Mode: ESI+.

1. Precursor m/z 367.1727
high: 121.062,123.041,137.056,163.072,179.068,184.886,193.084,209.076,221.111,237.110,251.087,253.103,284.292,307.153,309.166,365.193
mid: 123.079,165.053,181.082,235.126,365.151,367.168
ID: Likely formula C17H28O7 ([M+Na]+, ion C17H28NaO7+). A better scan would help confirm this. RT 9.7 min.
Fragment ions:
121.062 = C6H10NaO+
123.041 = C5H8NaO2+
123.079 = C6H12NaO+
163.072 = C8H12NaO2+
165.053 = C7H10NaO3+
179.068 = C8H12NaO3+
193.084 = C9H14NaO3+
237.110 = C11H18NaO4+
253.103 = C11H18NaO5+
307.153 = C15H24NaO5+
309.166 = C15H26NaO5+

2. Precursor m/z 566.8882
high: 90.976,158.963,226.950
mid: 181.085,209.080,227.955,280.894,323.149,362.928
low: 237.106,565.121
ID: Reads as inorganic or metal-containing ion. RT 12.2 min.

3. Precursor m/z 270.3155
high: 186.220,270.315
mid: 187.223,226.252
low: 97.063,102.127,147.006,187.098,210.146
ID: Ion formula C18H40N+; adduct and structure open. RT 12.1 min.

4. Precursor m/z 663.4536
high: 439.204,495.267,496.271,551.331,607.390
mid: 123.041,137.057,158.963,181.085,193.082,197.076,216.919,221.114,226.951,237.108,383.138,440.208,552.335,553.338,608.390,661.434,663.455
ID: [M+H]+ of C42H63O4P, probably Tris(2,4-di-tert-butylphenyl)phosphate, CC(C)(C)c1ccc(OP(=O)(Oc2ccc(C(C)(C)C)cc2C(C)(C)C)Oc2ccc(C(C)(C)C)cc2C(C)(C)C)c(C(C)(C)C)c1. Likely class: Organic phosphoric acids and derivatives. RT 11.3 min.
Ranked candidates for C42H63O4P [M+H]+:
Tris(2,4-di-tert-butylphenyl)phosphate, CC(C)(C)c1ccc(OP(=O)(Oc2ccc(C(C)(C)C)cc2C(C)(C)C)Oc2ccc(C(C)(C)C)cc2C(C)(C)C)c(C(C)(C)C)c1 (0.79)
not listed (0.21)
Fragment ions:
439.204 = C26H32O4P+
495.267 = C30H40O4P+
551.331 = C34H48O4P+
607.390 = C38H56O4P+
663.455 = precursor

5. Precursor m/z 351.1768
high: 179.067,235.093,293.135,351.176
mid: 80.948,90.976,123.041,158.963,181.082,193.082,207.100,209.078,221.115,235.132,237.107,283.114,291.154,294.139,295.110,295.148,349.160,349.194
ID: Likely formula C17H28O6 ([M+Na]+, ion C17H28NaO6+). RT 11.7 min.
Fragment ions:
123.041 = C5H8NaO2+
179.067 = C8H12NaO3+
181.082 = C8H14NaO3+
207.100 = C10H16NaO3+
209.078 = C9H14NaO4+
221.115 = C11H18NaO3+
235.093 = C11H16NaO4+
283.114 = C12H20NaO6+
293.135 = C14H22NaO5+
351.176 = precursor

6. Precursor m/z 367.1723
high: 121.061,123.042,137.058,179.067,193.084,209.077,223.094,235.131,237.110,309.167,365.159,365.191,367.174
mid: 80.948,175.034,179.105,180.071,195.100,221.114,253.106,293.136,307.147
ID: Likely formula C17H28O7 ([M+Na]+, ion C17H28NaO7+). A better scan would help confirm this. RT 10.8 min.
Fragment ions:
121.061 = C6H10NaO+
123.042 = C5H8NaO2+
137.058 = C6H10NaO2+
179.067 = C8H12NaO3+
179.105 = C9H16NaO2+
193.084 = C9H14NaO3+
195.100 = C9H16NaO3+
209.077 = C9H14NaO4+
221.114 = C11H18NaO3+
223.094 = C10H16NaO4+
235.131 = C12H20NaO3+
237.110 = C11H18NaO4+
293.136 = C14H22NaO5+
309.167 = C15H26NaO5+
367.174 = precursor

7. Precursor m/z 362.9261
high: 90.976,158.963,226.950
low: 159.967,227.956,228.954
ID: Reads as inorganic or metal-containing ion. RT 12.2 min.

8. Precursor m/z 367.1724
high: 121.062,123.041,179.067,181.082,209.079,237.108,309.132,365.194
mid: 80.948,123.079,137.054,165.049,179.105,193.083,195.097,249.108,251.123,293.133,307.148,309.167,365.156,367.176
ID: Ion formula probably C17H28NaO7+. The call may need more than this one scan. RT 10.2 min.

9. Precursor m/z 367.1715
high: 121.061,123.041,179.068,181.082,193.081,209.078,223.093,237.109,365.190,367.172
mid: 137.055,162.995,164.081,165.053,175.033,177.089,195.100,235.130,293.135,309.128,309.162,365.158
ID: Likely formula C17H28O7 ([M+Na]+, ion C17H28NaO7+). A better scan would help confirm this. RT 11.3 min.
Fragment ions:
121.061 = C6H10NaO+
123.041 = C5H8NaO2+
177.089 = C9H14NaO2+
179.068 = C8H12NaO3+
181.082 = C8H14NaO3+
209.078 = C9H14NaO4+
223.093 = C10H16NaO4+
235.130 = C12H20NaO3+
237.109 = C11H18NaO4+
293.135 = C14H22NaO5+
367.172 = precursor

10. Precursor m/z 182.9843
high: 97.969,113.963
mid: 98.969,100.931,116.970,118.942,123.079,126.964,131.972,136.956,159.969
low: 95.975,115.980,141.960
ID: Reads as inorganic or metal-containing ion. RT 13.2 min.

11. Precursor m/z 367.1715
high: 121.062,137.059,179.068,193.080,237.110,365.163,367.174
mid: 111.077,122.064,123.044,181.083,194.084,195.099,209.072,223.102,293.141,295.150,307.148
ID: Ion formula probably C17H28NaO7+. The call may need more than this one scan. RT 9.2 min.
Fragment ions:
111.077 = C5H12NaO+
121.062 = C6H10NaO+
123.044 = C7H7O2+
179.068 = C8H12NaO3+
181.083 = C8H14NaO3+
195.099 = C9H16NaO3+
237.110 = C11H18NaO4+
293.141 = C16H21O5+
295.150 = C14H24NaO5+
367.174 = precursor

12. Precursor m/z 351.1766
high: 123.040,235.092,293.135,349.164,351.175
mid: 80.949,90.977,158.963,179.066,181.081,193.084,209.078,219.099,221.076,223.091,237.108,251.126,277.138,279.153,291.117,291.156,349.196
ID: Ion formula probably C17H28NaO6+. A better scan would help confirm this. RT 11.2 min.

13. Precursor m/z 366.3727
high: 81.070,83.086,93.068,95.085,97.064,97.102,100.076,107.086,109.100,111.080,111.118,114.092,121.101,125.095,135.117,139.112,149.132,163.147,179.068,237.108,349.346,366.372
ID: A weak lead: FA 24:1 amide, C24H47NO, [M+H]+. RT 9.8 min.
Fragment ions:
81.070 = C6H9+
83.086 = C6H11+
95.085 = C7H11+
97.064 = C6H9O+
97.102 = C7H13+
100.076 = C5H10NO+
107.086 = C8H11+
109.100 = C8H13+
111.080 = C7H11O+
111.118 = C8H15+
114.092 = C6H12NO+
121.101 = C9H13+
135.117 = C10H15+
139.112 = C9H15O+
149.132 = C11H17+
349.346 = C24H45O+
366.372 = precursor

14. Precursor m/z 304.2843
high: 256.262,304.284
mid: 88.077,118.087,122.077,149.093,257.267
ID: Tentatively N,N-bis(2-hydroxyethyl)tridecan-1-amine oxide, CCCCCCCCCCCCC[N+]([O-])(CCO)CCO or a related isomer (C17H37NO3, [M+H]+). Likely class: Organonitrogen compounds. RT 5.7 min.
Ranked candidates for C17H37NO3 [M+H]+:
N,N-bis(2-hydroxyethyl)tridecan-1-amine oxide, CCCCCCCCCCCCC[N+]([O-])(CCO)CCO (0.67)
not listed (0.33)
Fragment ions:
88.077 = C4H10NO+
118.087 = C5H12NO2+
256.262 = C16H34NO+
304.284 = precursor

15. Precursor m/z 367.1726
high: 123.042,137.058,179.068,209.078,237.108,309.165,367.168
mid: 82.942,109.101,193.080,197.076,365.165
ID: Ion formula probably C17H28NaO7+. RT 8.6 min.
Fragment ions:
109.101 = C8H13+
123.042 = C5H8NaO2+
137.058 = C6H10NaO2+
179.068 = C8H12NaO3+
209.078 = C9H14NaO4+
309.165 = C15H26NaO5+

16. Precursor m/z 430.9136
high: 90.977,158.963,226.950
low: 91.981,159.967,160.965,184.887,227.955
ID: Reads as inorganic or metal-containing ion. RT 12.2 min.

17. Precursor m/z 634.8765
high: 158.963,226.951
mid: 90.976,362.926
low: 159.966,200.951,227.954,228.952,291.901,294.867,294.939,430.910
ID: Reads as inorganic or metal-containing ion. RT 12.2 min.

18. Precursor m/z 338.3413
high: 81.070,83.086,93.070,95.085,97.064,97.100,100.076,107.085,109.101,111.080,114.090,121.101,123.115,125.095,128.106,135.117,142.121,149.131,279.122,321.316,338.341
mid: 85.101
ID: Likely formula C22H43NO ([M+H]+, ion C22H44NO+). Likely class: Fatty Acyls. RT 10.3 min.
Fragment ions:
81.070 = C6H9+
83.086 = C6H11+
85.101 = C6H13+
93.070 = C7H9+
95.085 = C7H11+
97.064 = C6H9O+
97.100 = C7H13+
100.076 = C5H10NO+
107.085 = C8H11+
109.101 = C8H13+
111.080 = C7H11O+
114.090 = C6H12NO+
121.101 = C9H13+
125.095 = C8H13O+
128.106 = C7H14NO+
135.117 = C10H15+
321.316 = C22H41O+
338.341 = precursor

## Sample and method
Source given for the study: fish gut microbiome
Acquired on: maXis
This injection: method: maXis LC-MS/MS; material: gut microbiome culture with seaweed
Study: Seaweed Digestion Cultures
Accession: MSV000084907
